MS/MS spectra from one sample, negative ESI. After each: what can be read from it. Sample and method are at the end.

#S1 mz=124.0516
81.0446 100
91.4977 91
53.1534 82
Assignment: Ion formula C5H6N3O-; adduct and structure open. A better scan would help confirm this. Retention time: 681 s. Energy setting: 40.

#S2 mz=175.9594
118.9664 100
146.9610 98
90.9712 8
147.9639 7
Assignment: Reads as inorganic or metal-containing ion. Retention time: 677 s. Energy setting: 40.

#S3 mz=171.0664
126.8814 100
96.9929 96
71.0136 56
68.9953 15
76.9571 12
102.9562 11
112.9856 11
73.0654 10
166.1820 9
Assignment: Ion C8H11O4-, likely [M-H]- of C8H12O4; structure open. Retention time: 679 s. Energy setting: 40.
Peak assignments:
96.9929 = C4HO3-
73.0654 = C4H9O-
71.0136 = C3H3O2-
Possible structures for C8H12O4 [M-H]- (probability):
4-[(2-methylpropan-2-yl)oxy]-4-oxobut-2-enoic acid, CC(C)(C)OC(=O)C=CC(=O)O (0.26)
not listed (0.74)

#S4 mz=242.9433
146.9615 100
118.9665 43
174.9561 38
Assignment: Reads as inorganic or metal-containing ion. A better scan would help confirm this. Retention time: 676 s. Energy setting: 40.

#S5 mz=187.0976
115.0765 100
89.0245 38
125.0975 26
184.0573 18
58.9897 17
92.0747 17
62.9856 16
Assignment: Ion C9H15O4-, likely [M-H]- of C9H16O4; structure open. Retention time: 671 s. Energy setting: 40.
Peak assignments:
125.0975 = C8H13O-
115.0765 = C6H11O2-
89.0245 = C3H5O3-

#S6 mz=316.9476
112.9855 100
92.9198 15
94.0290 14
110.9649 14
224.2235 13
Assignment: Reads as inorganic or metal-containing ion. Retention time: 678 s. Energy setting: 40.

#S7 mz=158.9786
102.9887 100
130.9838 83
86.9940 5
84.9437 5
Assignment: Likely magnesium adduct ion: MgC3H3O6-. Retention time: 672 s. Energy setting: 40.

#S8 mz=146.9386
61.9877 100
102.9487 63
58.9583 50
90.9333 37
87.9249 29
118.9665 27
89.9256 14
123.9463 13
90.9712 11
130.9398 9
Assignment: Reads as inorganic or metal-containing ion. The spectrum may be mixed. Retention time: 672 s. Energy setting: 40.

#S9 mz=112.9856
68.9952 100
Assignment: Likely Trifluoroacetic acid, O=C(O)C(F)(F)F (C2HF3O2, [M-H]-). Retention time: 682 s. Energy setting: 40.
Peak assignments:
68.9952 = CF3-
Possible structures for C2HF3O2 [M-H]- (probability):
Trifluoroacetic acid, O=C(O)C(F)(F)F (0.81)
not listed (0.19)

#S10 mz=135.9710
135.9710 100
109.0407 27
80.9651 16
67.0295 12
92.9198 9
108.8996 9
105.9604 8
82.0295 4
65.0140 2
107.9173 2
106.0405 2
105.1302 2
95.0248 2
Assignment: Ion C2H2NO4S-, likely [M-H]- of C2H3NO4S; structure open. Retention time: 675 s. Energy setting: 40.

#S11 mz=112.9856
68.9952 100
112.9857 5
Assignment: Likely Trifluoroacetic acid, O=C(O)C(F)(F)F (C2HF3O2, [M-H]-). Likely class: Carboxylic acids and derivatives. Retention time: 671 s. Energy setting: 40.
Peak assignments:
112.9857 = precursor
68.9952 = CF3-
Possible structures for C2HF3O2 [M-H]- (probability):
Trifluoroacetic acid, O=C(O)C(F)(F)F (0.81)
not listed (0.19)

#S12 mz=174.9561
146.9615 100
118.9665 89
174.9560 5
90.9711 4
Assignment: Likely calcium adduct ion: CaC3H3O6-. Retention time: 673 s. Energy setting: 40.

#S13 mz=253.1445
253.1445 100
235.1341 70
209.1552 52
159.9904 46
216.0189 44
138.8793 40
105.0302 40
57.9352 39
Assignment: Ion formula probably C14H21O4-. Retention time: 679 s. Energy setting: 40.

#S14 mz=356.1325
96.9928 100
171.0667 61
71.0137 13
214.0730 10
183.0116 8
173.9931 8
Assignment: Tentatively CC(C)(C)OC(=O)CC(NC(=O)OC(C)(C)C)C(=O)O (C13H23NO6, [M-H+HCOONa]-). Likely class: Carboxylic acids and derivatives. Another ion of the same compound would help confirm this. Retention time: 679 s. Energy setting: 40.
Peak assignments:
214.0730 = C9H12NO5-
171.0667 = C8H11O4-
96.9928 = C4HO3-
71.0137 = C3H3O2-

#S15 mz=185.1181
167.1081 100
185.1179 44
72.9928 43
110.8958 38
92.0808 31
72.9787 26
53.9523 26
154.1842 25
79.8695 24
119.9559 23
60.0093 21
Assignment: Ion C10H17O3-, likely [M-H]- of C10H18O3; structure open. Much of the strong signal is not assigned to this ion. Retention time: 674 s. Energy setting: 40.

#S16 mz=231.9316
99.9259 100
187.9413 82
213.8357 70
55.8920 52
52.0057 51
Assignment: Reads as inorganic or metal-containing ion. Retention time: 681 s. Energy setting: 40.

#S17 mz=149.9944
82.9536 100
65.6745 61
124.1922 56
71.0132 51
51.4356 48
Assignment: Reads as inorganic or metal-containing ion. A better scan would help confirm this. Retention time: 670 s. Energy setting: 40.

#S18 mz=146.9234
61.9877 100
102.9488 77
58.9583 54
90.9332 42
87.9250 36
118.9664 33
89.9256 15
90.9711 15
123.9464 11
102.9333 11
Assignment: Reads as inorganic or metal-containing ion. The spectrum may be mixed. Retention time: 675 s. Energy setting: 40.

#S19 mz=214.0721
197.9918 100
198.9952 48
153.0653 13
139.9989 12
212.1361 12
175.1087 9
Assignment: Ion formula C9H12NO5-; adduct and structure open. A better scan would help confirm this. Much of the strong signal is not assigned to this ion. Retention time: 672 s. Energy setting: 40.

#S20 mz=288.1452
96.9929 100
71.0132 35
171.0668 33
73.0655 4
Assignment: Likely CC(C)(C)OC(=O)CC(NC(=O)OC(C)(C)C)C(=O)O (C13H23NO6, [M-H]-). Likely class: Carboxylic acids and derivatives. Retention time: 678 s. Energy setting: 40.
Peak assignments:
171.0668 = C8H11O4-
96.9929 = C4HO3-
73.0655 = C4H9O-
71.0132 = C3H3O2-
Possible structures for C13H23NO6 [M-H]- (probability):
CC(C)(C)OC(=O)CC(NC(=O)OC(C)(C)C)C(=O)O (0.77)
Boc-d-asp-otbu, CC(C)(C)OC(=O)NC(CC(=O)O)C(=O)OC(C)(C)C (0.03)
not listed (0.20)

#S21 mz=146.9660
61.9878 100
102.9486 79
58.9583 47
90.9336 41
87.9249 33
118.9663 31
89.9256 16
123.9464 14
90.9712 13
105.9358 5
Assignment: Reads as inorganic or metal-containing ion. The spectrum may be mixed. Retention time: 668 s. Energy setting: 40.

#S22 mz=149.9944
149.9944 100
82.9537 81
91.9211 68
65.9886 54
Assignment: Reads as inorganic or metal-containing ion. A better scan would help confirm this. Retention time: 681 s. Energy setting: 40.

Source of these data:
Sample origin: Canis lupus familiaris
Instrument: Thermo Q Exactive Orbitrap
Material: serum
Sample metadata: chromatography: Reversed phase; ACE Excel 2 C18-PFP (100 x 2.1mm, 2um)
Data set: Canine Diabetes - Preliminary Evaluation of Testing Methods
